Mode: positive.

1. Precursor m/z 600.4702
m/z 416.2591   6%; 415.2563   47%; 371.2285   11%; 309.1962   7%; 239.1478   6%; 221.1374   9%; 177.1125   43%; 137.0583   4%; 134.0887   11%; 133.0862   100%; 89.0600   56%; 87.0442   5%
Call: [M+NH4]+ of C30H62O10; probably Polidocanol, CCCCCCCCCCCCOCCOCCOCCOCCOCCOCCOCCOCCOCCO or a near isomer. Likely class: Organooxygen compounds. Observed at 424 s.
Structure candidates for C30H62O10 [M+NH4]+, most likely first: Polidocanol, CCCCCCCCCCCCOCCOCCOCCOCCOCCOCCOCCOCCOCCO (0.73); none of these (0.27)
Peak formulas, by exact mass: 87.0442 = C4H7O2+; 89.0600 = C4H9O2+; 133.0862 = C6H13O3+; 137.0583 = C8H9O2+; 177.1125 = C8H17O4+; 221.1374 = C10H21O5+; 239.1478 = C10H23O6+; 371.2285 = C16H35O9+

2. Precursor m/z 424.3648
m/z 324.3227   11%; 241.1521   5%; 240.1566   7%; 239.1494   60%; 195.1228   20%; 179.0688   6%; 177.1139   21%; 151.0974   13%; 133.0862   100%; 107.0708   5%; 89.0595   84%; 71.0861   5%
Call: [M+NH4]+ of C22H46O6; probably Laureth-5, CCCCCCCCCCCCOCCOCCOCCOCCOCCO or a near isomer. Likely class: Organooxygen compounds. Observed at 426 s.
Structure candidates for C22H46O6 [M+NH4]+, most likely first: Laureth-5, CCCCCCCCCCCCOCCOCCOCCOCCOCCO (0.48); CCCCCCCCCCC(C)OCCOCCOCCOCCOCCO (0.17); CCCCCCCCCC(CC)OCCOCCOCCOCCOCCO (0.09); CCCCCCCC(CCCC)OCCOCCOCCOCCOCCO (0.04); none of these (0.22)
Peak formulas, by exact mass: 71.0861 = C5H11+; 107.0708 = C4H11O3+; 151.0974 = C6H15O4+; 195.1228 = C8H19O5+; 239.1494 = C10H23O6+ (loss of C12H27N); 324.3227 = C21H42NO+ (loss of CH8O5)

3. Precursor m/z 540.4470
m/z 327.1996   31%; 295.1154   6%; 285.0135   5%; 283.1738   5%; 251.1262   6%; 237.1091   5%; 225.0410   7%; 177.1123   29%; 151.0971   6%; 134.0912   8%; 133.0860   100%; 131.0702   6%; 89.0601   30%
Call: Ion C28H62NO8+, likely [M+NH4]+ of C28H58O8; structure open. Likely class: Organooxygen compounds. Observed at 468 s.
Structure candidates for C28H58O8 [M+NH4]+, most likely first: CCCCCCCCCCCCCCOCCOCCOCCOCCOCCOCCOCCO (0.51); CCCCCCCCCCCCC(C)OCCOCCOCCOCCOCCOCCOCCO (in silico) (0.03); none of these (0.46)
Peak formulas, by exact mass: 131.0702 = C6H11O3+; 151.0971 = C6H15O4+; 283.1738 = C12H27O7+; 327.1996 = C14H31O8+

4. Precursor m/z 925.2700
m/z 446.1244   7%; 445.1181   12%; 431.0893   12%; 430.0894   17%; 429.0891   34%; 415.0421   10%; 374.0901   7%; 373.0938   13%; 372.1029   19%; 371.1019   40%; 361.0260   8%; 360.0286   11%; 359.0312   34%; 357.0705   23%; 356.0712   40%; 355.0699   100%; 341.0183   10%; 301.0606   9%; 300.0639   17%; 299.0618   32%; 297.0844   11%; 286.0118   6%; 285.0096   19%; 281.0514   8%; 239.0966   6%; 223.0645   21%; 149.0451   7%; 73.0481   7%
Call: Likely siloxane background ion. Observed at 605 s.

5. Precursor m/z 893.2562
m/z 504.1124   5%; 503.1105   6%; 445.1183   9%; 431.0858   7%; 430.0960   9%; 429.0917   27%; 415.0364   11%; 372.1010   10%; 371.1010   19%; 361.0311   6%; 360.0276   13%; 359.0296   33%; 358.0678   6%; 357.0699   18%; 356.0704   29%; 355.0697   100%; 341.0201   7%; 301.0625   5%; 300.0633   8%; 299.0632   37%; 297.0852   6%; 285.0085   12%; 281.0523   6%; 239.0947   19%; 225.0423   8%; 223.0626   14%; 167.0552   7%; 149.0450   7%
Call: Likely siloxane background ion. Observed at 609 s.

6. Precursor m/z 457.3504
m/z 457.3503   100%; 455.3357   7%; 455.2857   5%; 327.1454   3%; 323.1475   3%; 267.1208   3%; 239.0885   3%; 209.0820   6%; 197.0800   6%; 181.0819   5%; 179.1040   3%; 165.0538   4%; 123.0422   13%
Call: Formula candidates: C24H50NaO6+ (score 0.09, explains 71%). Observed at 626 s.

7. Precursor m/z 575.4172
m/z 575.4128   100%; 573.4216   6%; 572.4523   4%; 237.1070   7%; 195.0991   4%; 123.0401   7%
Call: Best ion formula, uncertain: C30H60N2O6P+. Observed at 673 s.

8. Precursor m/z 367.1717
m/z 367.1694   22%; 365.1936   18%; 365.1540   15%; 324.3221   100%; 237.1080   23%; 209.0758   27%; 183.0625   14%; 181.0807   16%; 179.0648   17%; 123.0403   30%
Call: Best ion formula, uncertain: C17H28NaO7+. The call may need more than this one scan. Much of the strong signal is not assigned to this ion. Observed at 694 s.

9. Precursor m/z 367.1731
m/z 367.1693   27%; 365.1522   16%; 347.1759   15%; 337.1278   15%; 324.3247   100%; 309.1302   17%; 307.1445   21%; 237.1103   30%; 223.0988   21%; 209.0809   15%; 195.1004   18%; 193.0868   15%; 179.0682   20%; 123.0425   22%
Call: Best ion formula, uncertain: C17H28NaO7+. The call may need more than this one scan. Observed at 722 s.

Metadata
Mass spectrometer: maXis
Study design: Human urine from 10 individuals was aliquoted in biological triplicates and stored under five different conditions. The study compares how storage method affects the urine metabolome.
Run type: blank
Study: Urine Storage Study 5.16.22
